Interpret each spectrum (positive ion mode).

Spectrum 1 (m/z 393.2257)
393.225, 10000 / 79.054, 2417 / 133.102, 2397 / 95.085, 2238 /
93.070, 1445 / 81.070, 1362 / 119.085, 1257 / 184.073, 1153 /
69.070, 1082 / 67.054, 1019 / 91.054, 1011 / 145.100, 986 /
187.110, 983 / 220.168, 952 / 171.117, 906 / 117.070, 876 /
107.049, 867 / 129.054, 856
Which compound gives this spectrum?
Small ions: 171.117 C13H15+, 145.100 C11H13+, 129.054 C6H9O3+, 119.085 C9H11+, 107.049 C7H7O+, 95.085 C7H11+, 93.070 C7H9+, 91.054 C7H7+, 81.070 C6H9+, 79.054 C6H7+, 69.070 C5H9+, 67.054 C5H7+. Commonly read as 91.054 (benzyl or tropylium), though other structures fit. No formula scored well. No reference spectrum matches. Retention time: 272 s.

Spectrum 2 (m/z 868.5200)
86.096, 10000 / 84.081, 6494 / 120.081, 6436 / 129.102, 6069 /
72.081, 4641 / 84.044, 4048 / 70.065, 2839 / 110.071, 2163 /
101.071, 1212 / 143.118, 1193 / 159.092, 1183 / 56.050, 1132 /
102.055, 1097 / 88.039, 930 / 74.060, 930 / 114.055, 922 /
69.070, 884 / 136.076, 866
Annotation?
Small ions: 159.092 C10H11N2+, 143.118 C7H15N2O+, 136.076 C8H10NO+, 129.102 C6H13N2O+, 120.081 C8H10N+, 114.055 C5H8NO2+, 110.071 C5H8N3+, 102.055 C4H8NO2+, 101.071 C4H9N2O+, 88.039 C3H6NO2+, 86.096 C5H12N+, 84.081 C5H10N+, 84.044 C4H6NO+, 74.060 C3H8NO+, 72.081 C4H10N+, 70.065 C4H8N+, 69.070 C5H9+, 56.050 C3H6N+. Commonly read as 120.081 (phenylalanine immonium), 110.071 (histidine immonium), 84.081 (lysine or pipecolate immonium), though other structures fit. No formula scored well. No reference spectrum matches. Retention time: 272 s.

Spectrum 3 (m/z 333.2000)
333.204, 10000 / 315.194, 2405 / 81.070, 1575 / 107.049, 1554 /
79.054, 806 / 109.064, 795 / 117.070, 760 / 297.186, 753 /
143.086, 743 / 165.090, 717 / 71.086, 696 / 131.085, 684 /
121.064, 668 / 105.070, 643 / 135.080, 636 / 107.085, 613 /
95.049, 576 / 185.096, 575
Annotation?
Small ions: 143.086 C11H11+, 135.080 C9H11O+, 131.085 C10H11+, 117.070 C9H9+, 109.064 C7H9O+, 107.085 C8H11+, 107.049 C7H7O+, 105.070 C8H9+, 95.049 C6H7O+, 81.070 C6H9+, 79.054 C6H7+, 71.086 C5H11+. No formula scored well. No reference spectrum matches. Retention time: 272 s.

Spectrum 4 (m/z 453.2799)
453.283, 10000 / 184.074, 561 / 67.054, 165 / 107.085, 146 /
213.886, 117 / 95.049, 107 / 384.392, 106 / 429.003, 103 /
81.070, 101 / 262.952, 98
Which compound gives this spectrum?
Small ions: 107.085 C8H11+, 95.049 C6H7O+, 81.070 C6H9+, 67.054 C5H7+. No formula scored well. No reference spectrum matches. Retention time: 272 s.

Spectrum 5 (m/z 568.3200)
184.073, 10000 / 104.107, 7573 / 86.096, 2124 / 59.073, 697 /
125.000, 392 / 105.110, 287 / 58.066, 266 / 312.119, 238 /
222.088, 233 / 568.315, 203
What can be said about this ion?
Tentatively the lipid PC 18:1;O2 (C26H50NO10P, [M+H]+). (p = 0.66). Retention time: 274 s.
Peak assignments: m/z 184.073 C5H15NO4P+; m/z 104.107 C5H14NO+; m/z 86.096 C5H12N+

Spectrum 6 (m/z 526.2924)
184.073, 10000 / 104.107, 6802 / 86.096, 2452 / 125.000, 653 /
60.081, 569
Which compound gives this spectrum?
Candidate ion formulas, none certain: C27H45NO7P+, score 0.89. The first would be C27H44NO7P as [M+H]+. Assuming C27H45NO7P+: main product ions: 184.073 C5H15NO4P+, 125.000 C2H6O4P+, 104.107 C5H14NO+, 86.096 C5H12N+, 60.081 C3H10N+. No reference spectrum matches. Retention time: 274 s.

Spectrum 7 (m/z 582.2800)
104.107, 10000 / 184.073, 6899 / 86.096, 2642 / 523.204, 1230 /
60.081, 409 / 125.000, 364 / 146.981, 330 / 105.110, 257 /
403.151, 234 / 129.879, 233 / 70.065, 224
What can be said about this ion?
Small ions: 104.107 C5H14NO+, 86.096 C5H12N+. Commonly read as 104.107 (choline), though other structures fit. No formula scored well. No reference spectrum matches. Retention time: 275 s.

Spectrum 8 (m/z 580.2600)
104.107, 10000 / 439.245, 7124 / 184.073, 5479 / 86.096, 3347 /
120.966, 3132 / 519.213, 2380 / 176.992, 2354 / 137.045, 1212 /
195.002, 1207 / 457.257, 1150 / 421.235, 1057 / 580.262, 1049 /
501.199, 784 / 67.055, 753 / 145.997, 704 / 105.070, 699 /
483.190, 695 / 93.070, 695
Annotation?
Small ions: 137.045 C5H5N4O+, 105.070 C8H9+, 104.107 C5H14NO+, 93.070 C7H9+, 86.096 C5H12N+, 67.055 C5H7+. Commonly read as 104.107 (choline), though other structures fit. No formula scored well. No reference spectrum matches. Retention time: 275 s.

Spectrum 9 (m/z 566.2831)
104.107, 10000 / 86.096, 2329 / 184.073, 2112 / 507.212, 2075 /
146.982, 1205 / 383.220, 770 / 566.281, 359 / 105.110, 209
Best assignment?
Small ions: 104.107 C5H14NO+, 86.096 C5H12N+. Commonly read as 104.107 (choline), though other structures fit. Candidate ion formulas, none certain: C27H46NNaO8P+, score 0.10. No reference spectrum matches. Retention time: 276 s.

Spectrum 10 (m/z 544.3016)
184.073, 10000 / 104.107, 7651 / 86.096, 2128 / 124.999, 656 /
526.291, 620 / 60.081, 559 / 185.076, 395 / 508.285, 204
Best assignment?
Small ions: 104.107 C5H14NO+, 86.096 C5H12N+, 60.081 C3H10N+. Commonly read as 104.107 (choline), though other structures fit. No formula scored well. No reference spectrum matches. Retention time: 277 s.

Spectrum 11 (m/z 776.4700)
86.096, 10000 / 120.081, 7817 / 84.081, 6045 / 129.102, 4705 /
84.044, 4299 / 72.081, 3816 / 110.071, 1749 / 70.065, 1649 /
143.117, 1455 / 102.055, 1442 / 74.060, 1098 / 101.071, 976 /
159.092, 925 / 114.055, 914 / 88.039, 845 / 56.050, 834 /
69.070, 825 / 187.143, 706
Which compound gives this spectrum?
Small ions: 159.092 C10H11N2+, 143.117 C7H15N2O+, 129.102 C6H13N2O+, 120.081 C8H10N+, 114.055 C5H8NO2+, 110.071 C5H8N3+, 102.055 C4H8NO2+, 101.071 C4H9N2O+, 88.039 C3H6NO2+, 86.096 C5H12N+, 84.081 C5H10N+, 84.044 C4H6NO+, 74.060 C3H8NO+, 72.081 C4H10N+, 70.065 C4H8N+, 69.070 C5H9+, 56.050 C3H6N+. Commonly read as 120.081 (phenylalanine immonium), 110.071 (histidine immonium), 84.081 (lysine or pipecolate immonium), though other structures fit. No formula scored well. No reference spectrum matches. Retention time: 277 s.

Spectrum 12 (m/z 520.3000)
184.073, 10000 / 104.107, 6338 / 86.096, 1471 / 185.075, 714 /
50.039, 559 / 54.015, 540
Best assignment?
Tentatively the lipid LPC 17:3;O (C25H46NO8P, [M+H]+). (p = 0.63). Retention time: 278 s.
Peak assignments: m/z 184.073 C5H15NO4P+; m/z 104.107 C5H14NO+; m/z 86.096 C5H12N+

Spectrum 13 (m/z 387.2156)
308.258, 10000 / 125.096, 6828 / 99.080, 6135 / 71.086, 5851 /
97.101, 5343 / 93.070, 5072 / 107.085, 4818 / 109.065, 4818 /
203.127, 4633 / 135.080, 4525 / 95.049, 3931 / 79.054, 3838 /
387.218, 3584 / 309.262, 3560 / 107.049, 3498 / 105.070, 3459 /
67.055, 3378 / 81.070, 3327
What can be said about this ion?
Composition C23H31O5+; not identified further. This scan alone may not settle the call. (p = 0.90). Retention time: 278 s.
Peak assignments: m/z 387.218 C23H31O5+ (precursor); m/z 203.127 C10H19O4+; m/z 135.080 C9H11O+; m/z 125.096 C8H13O+; m/z 109.065 C7H9O+; m/z 107.085 C8H11+; m/z 107.049 C7H7O+; m/z 105.070 C8H9+; m/z 99.080 C6H11O+; m/z 97.101 C7H13+; m/z 95.049 C6H7O+; m/z 93.070 C7H9+; m/z 81.070 C6H9+; m/z 79.054 C6H7+; m/z 71.086 C5H11+; m/z 67.055 C5H7+

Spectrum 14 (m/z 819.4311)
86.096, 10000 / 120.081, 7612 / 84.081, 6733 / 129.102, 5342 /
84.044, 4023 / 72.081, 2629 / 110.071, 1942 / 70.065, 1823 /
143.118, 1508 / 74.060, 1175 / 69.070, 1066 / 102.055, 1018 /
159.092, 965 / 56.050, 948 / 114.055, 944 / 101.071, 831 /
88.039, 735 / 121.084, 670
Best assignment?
Small ions: 159.092 C10H11N2+, 143.118 C7H15N2O+, 129.102 C6H13N2O+, 120.081 C8H10N+, 114.055 C5H8NO2+, 110.071 C5H8N3+, 102.055 C4H8NO2+, 101.071 C4H9N2O+, 88.039 C3H6NO2+, 86.096 C5H12N+, 84.081 C5H10N+, 84.044 C4H6NO+, 74.060 C3H8NO+, 72.081 C4H10N+, 70.065 C4H8N+, 69.070 C5H9+, 56.050 C3H6N+. Commonly read as 120.081 (phenylalanine immonium), 110.071 (histidine immonium), 84.081 (lysine or pipecolate immonium), though other structures fit. No formula scored well. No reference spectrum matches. Retention time: 279 s.

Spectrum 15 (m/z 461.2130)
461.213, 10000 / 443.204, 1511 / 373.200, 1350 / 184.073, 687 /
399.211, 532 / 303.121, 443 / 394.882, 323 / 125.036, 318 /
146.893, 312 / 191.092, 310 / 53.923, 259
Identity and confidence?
Neutral losses: H2O to 443.204. Candidate ion formulas, none certain: C23H34NaO8+, score 0.80. The first would be C23H34O8 as [M+Na]+. Assuming C23H34NaO8+: fragment formulas: 443.204 C23H32NaO7+, 373.200 C22H29O5+, 303.121 C17H19O5+, 191.092 C8H15O5+. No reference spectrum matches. Retention time: 279 s.

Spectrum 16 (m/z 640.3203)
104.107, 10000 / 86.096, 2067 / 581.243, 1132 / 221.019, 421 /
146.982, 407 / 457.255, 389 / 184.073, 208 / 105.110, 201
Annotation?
Tentatively the lipid PC 22:4;O2 (C30H52NO10P, [M+Na]+). This scan alone may not settle the call. (p = 0.69). Retention time: 280 s.
Peak assignments: m/z 221.019 C5H11NaO6P+; m/z 146.982 C2H5NaO4P+; m/z 104.107 C5H14NO+; m/z 86.096 C5H12N+

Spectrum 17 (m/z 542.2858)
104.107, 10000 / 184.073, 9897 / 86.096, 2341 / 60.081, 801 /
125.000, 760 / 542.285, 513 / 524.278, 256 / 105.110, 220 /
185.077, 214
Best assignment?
Candidate ion formulas, none certain: C27H45NO8P+, score 0.82. The first would be C27H44NO8P as [M+H]+. Assuming C27H45NO8P+: fragments: 184.073 C5H15NO4P+, 125.000 C2H6O4P+, 104.107 C5H14NO+, 86.096 C5H12N+, 60.081 C3H10N+. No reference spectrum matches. Retention time: 280 s.

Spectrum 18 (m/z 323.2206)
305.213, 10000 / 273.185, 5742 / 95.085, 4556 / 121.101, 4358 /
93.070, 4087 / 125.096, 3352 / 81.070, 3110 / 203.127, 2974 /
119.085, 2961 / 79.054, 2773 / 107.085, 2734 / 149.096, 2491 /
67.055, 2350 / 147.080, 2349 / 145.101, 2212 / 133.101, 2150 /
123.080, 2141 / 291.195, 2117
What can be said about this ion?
Composition C19H31O4+; not identified further. (p = 1.00). Retention time: 281 s.
Peak assignments: m/z 291.195 C18H27O3+; m/z 273.185 C18H25O2+; m/z 203.127 C10H19O4+; m/z 149.096 C10H13O+; m/z 147.080 C10H11O+; m/z 145.101 C11H13+; m/z 133.101 C10H13+; m/z 125.096 C8H13O+; m/z 123.080 C8H11O+; m/z 121.101 C9H13+; m/z 119.085 C9H11+; m/z 107.085 C8H11+; m/z 95.085 C7H11+; m/z 93.070 C7H9+; m/z 81.070 C6H9+; m/z 79.054 C6H7+; m/z 67.055 C5H7+

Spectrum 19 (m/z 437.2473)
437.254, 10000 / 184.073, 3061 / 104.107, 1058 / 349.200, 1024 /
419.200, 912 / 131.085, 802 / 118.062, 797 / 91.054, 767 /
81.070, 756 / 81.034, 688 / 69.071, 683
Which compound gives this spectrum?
Small ions: 131.085 C10H11+, 104.107 C5H14NO+, 91.054 C7H7+, 81.070 C6H9+, 81.034 C5H5O+. Commonly read as 104.107 (choline), 91.054 (benzyl or tropylium), though other structures fit. No formula scored well. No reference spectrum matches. Retention time: 281 s.

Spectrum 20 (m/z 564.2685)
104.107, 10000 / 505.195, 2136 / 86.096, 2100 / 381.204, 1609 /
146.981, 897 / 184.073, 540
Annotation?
Tentatively the lipid PC 16:0;O (C24H48NO9P, [M+K]+). (p = 0.75). Retention time: 281 s.
Peak assignments: m/z 505.195 C21H39KO9P+; m/z 104.107 C5H14NO+; m/z 86.096 C5H12N+

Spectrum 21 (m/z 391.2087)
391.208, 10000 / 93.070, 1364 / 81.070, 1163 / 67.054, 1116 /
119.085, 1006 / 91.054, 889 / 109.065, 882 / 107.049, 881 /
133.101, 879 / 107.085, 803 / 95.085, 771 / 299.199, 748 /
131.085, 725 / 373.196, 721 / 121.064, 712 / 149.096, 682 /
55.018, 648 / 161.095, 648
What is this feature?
Likely formula C20H32O6 ([M+Na]+, ion C20H32NaO6+). (p = 0.71). Retention time: 282 s.
Peak assignments: m/z 391.208 C20H32NaO6+ (precursor); m/z 299.199 C18H28NaO2+; m/z 161.095 C11H13O+; m/z 149.096 C10H13O+; m/z 133.101 C10H13+; m/z 131.085 C10H11+; m/z 121.064 C8H9O+; m/z 119.085 C9H11+; m/z 109.065 C7H9O+; m/z 107.085 C8H11+; m/z 107.049 C7H7O+; m/z 95.085 C7H11+; m/z 93.070 C7H9+; m/z 91.054 C7H7+; m/z 81.070 C6H9+; m/z 67.054 C5H7+; m/z 55.018 C3H3O+

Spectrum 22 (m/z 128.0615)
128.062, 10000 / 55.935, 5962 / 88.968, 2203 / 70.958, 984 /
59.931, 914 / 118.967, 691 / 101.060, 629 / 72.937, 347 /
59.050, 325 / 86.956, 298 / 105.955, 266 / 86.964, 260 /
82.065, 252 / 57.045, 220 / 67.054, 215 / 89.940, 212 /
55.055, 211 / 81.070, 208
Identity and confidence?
Reads as inorganic or metal-containing ion. (p = 0.80). Retention time: 283 s.

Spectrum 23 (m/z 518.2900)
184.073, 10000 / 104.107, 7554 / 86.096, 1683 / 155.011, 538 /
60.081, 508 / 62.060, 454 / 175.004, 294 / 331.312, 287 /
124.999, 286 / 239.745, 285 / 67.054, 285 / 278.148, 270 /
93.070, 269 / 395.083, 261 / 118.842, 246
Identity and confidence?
Small ions: 104.107 C5H14NO+, 86.096 C5H12N+, 60.081 C3H10N+. Commonly read as 104.107 (choline), though other structures fit. No formula scored well. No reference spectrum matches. Retention time: 283 s.

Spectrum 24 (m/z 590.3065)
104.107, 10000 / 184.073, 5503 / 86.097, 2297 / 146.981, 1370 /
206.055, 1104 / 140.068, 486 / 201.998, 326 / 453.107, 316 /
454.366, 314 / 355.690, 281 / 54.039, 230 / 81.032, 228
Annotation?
Best ion formula, uncertain: C28H49NO10P+. This scan alone may not settle the call. (p = 0.72). Retention time: 283 s.
Peak assignments: m/z 184.073 C5H15NO4P+; m/z 104.107 C5H14NO+; m/z 86.097 C5H12N+

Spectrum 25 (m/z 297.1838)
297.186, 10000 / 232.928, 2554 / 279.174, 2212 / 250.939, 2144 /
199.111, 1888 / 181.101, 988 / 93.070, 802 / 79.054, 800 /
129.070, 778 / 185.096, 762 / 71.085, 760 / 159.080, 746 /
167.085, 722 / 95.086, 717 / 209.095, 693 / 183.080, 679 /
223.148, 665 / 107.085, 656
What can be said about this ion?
Best ion formula, uncertain: C20H25O2+. (p = 0.79). Retention time: 285 s.
Peak assignments: m/z 297.186 C20H25O2+ (precursor); m/z 279.174 C20H23O+; m/z 223.148 C17H19+; m/z 209.095 C15H13O+; m/z 199.111 C14H15O+; m/z 185.096 C13H13O+; m/z 183.080 C13H11O+; m/z 181.101 C14H13+; m/z 167.085 C13H11+; m/z 159.080 C11H11O+; m/z 129.070 C10H9+; m/z 107.085 C8H11+; m/z 95.086 C7H11+; m/z 93.070 C7H9+; m/z 79.054 C6H7+; m/z 71.085 C5H11+

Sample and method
Source: Mus musculus
Mass spectrometer: Q Exactive
Preparation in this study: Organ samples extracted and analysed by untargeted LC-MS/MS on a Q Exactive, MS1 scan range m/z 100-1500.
Material: heart
Sex: female
Study: ABX 3D Mouse Plates 22-28
